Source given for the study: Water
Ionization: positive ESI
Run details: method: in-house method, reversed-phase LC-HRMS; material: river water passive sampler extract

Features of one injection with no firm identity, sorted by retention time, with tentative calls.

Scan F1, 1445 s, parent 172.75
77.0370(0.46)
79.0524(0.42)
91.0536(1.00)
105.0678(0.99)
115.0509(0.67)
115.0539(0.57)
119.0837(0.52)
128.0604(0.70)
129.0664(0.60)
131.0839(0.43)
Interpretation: Formula: undetermined. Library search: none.

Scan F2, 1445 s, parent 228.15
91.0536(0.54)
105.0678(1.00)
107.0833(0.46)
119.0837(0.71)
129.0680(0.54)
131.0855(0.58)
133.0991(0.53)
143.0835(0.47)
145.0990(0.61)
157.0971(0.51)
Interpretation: Formula: undetermined. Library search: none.

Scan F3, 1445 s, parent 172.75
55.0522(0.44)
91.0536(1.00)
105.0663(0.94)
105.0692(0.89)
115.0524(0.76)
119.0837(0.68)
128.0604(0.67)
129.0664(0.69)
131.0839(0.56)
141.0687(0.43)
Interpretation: Formula: undetermined. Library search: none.

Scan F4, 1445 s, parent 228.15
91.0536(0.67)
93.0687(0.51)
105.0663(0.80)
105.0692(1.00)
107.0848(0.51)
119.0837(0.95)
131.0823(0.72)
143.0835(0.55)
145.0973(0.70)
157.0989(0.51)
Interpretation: Formula: undetermined. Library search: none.

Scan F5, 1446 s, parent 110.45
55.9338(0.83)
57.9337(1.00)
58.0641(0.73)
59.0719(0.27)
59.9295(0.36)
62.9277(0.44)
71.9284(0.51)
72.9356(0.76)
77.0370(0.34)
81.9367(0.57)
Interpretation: Formula: undetermined. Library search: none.

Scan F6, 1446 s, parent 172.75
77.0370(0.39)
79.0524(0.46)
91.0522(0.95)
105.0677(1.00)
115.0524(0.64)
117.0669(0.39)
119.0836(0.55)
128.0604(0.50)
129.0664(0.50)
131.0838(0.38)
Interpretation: Formula: undetermined. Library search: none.

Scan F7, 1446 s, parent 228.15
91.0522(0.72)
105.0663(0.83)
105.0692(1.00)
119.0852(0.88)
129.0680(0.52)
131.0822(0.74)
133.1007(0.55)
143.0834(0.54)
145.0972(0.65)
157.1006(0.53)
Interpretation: Low-mass fragments fit 119.0852 C9H11+. Formula: undetermined. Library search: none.

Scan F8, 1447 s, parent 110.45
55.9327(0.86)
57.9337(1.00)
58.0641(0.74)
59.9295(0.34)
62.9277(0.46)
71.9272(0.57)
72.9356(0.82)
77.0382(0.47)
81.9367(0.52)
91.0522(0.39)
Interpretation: Formula: undetermined. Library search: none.

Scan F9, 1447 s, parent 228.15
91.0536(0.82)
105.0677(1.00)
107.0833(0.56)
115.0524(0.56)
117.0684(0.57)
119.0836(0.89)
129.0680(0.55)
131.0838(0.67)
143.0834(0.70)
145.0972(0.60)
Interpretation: Formula: undetermined. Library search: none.

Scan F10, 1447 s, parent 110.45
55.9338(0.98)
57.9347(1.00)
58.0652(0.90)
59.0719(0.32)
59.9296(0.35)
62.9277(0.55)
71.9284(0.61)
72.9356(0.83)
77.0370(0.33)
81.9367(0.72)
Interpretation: Formula: undetermined. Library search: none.

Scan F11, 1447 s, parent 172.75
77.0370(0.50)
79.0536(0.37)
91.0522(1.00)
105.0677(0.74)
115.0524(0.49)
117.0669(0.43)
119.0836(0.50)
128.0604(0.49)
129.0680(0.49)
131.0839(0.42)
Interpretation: Formula: undetermined. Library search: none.

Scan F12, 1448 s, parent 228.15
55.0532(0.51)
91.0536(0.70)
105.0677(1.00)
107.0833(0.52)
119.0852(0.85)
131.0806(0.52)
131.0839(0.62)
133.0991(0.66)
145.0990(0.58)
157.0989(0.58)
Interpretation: Low-mass fragments fit 119.0852 C9H11+. Formula: undetermined. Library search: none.

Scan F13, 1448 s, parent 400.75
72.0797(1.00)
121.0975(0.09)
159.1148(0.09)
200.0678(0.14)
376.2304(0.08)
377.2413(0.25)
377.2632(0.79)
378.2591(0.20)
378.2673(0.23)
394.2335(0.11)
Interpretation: Low-mass fragments fit 121.0975 C4H13N2O2+. Formula: undetermined. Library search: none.

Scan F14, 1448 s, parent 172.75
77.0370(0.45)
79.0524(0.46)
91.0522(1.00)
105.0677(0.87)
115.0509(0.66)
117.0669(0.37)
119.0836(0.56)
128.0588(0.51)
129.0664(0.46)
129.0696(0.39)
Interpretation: Formula: undetermined. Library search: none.

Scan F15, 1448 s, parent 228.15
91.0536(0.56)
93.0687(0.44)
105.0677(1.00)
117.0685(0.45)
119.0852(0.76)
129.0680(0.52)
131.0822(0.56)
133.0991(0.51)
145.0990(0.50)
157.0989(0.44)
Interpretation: Low-mass fragments fit 119.0852 C9H11+. Formula: undetermined. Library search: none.

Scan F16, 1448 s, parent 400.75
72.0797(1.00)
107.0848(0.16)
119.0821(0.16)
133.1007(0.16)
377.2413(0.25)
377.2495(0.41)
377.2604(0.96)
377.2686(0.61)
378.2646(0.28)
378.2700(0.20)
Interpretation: Formula: undetermined. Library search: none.

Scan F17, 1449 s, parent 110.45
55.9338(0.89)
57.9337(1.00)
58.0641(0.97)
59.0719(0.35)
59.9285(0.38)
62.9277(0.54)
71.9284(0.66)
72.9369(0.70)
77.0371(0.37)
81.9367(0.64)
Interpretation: Formula: undetermined. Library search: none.

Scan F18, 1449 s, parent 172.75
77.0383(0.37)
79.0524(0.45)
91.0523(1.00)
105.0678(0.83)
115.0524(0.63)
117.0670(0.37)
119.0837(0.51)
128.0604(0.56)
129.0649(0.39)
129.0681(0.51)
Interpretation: Formula: undetermined. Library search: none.

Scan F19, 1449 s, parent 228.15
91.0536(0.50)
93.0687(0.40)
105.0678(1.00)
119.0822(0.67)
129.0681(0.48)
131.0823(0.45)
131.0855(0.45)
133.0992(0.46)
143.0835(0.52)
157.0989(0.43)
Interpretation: Formula: undetermined. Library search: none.

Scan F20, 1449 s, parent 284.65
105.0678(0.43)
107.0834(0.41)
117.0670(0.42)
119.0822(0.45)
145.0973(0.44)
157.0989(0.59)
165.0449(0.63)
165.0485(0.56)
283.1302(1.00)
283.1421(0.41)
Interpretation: Formula: undetermined. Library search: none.

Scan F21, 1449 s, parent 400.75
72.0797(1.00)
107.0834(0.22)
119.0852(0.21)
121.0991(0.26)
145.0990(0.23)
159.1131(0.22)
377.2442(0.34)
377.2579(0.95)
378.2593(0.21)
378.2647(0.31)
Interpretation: Low-mass fragments fit 159.1131 C7H15N2O2+, 119.0852 C9H11+. Formula: undetermined. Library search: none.

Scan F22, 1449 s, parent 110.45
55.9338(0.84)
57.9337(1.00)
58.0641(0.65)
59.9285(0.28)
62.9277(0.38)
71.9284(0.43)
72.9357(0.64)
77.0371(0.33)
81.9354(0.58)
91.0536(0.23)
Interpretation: Formula: undetermined. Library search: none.

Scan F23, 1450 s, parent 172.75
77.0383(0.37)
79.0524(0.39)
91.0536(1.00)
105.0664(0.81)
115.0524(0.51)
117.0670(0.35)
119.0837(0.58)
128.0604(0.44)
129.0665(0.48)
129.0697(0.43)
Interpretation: Formula: undetermined. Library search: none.

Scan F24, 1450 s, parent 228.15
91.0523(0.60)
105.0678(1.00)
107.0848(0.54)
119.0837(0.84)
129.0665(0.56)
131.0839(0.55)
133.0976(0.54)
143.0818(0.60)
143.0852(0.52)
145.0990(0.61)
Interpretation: Formula: undetermined. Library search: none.

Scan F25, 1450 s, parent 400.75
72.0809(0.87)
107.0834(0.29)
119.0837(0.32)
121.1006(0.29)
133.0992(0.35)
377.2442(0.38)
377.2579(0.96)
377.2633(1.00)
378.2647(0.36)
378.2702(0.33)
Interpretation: Low-mass fragments fit 72.0809 C4H10N+. Formula: undetermined. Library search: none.

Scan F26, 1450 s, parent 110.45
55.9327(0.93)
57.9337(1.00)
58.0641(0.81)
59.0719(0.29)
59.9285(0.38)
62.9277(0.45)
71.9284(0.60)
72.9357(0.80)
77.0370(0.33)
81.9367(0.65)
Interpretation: Formula: undetermined. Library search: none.

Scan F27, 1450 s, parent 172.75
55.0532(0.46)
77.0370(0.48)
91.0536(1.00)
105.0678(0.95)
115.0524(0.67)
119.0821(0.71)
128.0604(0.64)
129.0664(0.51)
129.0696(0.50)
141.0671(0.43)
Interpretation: Formula: undetermined. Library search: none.

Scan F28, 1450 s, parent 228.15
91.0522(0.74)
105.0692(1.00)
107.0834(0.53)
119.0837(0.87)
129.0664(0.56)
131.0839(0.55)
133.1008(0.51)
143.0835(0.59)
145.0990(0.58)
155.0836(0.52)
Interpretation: Formula: undetermined. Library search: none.

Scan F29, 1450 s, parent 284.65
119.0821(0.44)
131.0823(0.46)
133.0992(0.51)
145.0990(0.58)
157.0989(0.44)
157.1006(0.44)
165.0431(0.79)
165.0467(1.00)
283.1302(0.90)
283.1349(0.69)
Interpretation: Formula: undetermined. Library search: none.

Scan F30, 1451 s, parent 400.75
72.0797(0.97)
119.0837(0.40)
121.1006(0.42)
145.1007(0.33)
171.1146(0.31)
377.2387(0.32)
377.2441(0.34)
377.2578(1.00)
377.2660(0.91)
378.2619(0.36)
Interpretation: Formula: undetermined. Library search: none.

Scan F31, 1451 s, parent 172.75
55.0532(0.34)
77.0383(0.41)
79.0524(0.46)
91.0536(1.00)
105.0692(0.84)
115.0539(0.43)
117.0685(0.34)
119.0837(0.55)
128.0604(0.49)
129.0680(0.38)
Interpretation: Formula: undetermined. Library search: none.

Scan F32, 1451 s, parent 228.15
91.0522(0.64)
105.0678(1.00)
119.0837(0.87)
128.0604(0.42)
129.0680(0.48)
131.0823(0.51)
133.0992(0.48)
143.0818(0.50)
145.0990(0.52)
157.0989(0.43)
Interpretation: Formula: undetermined. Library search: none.

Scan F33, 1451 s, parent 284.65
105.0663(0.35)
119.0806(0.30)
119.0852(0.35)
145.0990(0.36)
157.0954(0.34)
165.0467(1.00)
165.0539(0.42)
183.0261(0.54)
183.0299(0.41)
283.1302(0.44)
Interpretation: Formula: undetermined. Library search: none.

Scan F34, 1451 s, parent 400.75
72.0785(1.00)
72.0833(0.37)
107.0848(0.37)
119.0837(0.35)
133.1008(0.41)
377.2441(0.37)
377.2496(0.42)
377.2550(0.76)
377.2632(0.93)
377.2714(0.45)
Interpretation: Formula: undetermined. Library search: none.
